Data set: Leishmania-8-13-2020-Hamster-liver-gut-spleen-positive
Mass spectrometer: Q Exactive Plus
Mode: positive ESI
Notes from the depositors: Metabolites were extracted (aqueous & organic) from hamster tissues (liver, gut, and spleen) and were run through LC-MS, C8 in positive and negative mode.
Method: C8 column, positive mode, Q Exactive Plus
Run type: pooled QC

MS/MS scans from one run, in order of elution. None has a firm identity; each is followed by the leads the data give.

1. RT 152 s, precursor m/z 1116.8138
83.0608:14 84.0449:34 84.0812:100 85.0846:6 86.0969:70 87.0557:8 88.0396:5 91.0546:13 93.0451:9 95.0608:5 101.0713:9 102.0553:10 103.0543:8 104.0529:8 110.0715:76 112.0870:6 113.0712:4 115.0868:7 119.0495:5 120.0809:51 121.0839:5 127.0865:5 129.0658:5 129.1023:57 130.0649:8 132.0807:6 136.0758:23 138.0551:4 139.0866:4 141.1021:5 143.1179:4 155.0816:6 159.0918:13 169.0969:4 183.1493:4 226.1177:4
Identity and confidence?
Small ions: 159.0918 C10H11N2+, 132.0807 C9H10N+, 130.0649 C9H8N+, 120.0809 C8H10N+, 115.0868 C5H11N2O+, 112.0870 C5H10N3+, 110.0715 C5H8N3+, 103.0543 C8H7+, 102.0553 C4H8NO2+, 101.0713 C4H9N2O+, 95.0608 C5H7N2+, 93.0451 C5H5N2+, 91.0546 C7H7+, 87.0557 C3H7N2O+, 86.0969 C5H12N+, 84.0812 C5H10N+, 84.0449 C4H6NO+, 83.0608 C4H7N2+. No confident formula. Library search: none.

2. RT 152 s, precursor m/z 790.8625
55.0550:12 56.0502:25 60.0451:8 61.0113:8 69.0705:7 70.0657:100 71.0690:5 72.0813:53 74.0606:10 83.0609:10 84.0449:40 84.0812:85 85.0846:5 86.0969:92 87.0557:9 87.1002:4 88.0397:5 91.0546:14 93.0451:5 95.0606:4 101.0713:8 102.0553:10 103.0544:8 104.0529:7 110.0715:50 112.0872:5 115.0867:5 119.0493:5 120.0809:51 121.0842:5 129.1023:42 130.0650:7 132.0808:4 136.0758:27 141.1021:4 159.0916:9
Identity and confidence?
Small ions: 159.0916 C10H11N2+, 130.0650 C9H8N+, 120.0809 C8H10N+, 115.0867 C5H11N2O+, 110.0715 C5H8N3+, 103.0544 C8H7+, 102.0553 C4H8NO2+, 101.0713 C4H9N2O+, 93.0451 C5H5N2+, 91.0546 C7H7+, 88.0397 C3H6NO2+, 87.0557 C3H7N2O+, 86.0969 C5H12N+, 84.0812 C5H10N+, 84.0449 C4H6NO+, 83.0609 C4H7N2+, 74.0606 C3H8NO+, 72.0813 C4H10N+, 70.0657 C4H8N+, 69.0705 C5H9+, 60.0451 C2H6NO+, 56.0502 C3H6N+, 55.0550 C4H7+. No confident formula. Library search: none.

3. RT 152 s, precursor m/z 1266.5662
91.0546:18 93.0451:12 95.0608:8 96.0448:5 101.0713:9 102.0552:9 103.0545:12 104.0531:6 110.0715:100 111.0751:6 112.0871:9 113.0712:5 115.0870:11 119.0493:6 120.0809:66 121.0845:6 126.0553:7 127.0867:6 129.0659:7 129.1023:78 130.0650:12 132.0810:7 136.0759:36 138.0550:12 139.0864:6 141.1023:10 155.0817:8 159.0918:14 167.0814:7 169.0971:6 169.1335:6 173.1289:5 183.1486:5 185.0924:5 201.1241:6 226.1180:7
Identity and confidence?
Small ions: 159.0918 C10H11N2+, 132.0810 C9H10N+, 130.0650 C9H8N+, 129.0659 C5H9N2O2+, 126.0553 C6H8NO2+, 120.0809 C8H10N+, 115.0870 C5H11N2O+, 112.0871 C5H10N3+, 110.0715 C5H8N3+, 103.0545 C8H7+, 102.0552 C4H8NO2+, 101.0713 C4H9N2O+, 95.0608 C5H7N2+, 93.0451 C5H5N2+, 91.0546 C7H7+. No confident formula. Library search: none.
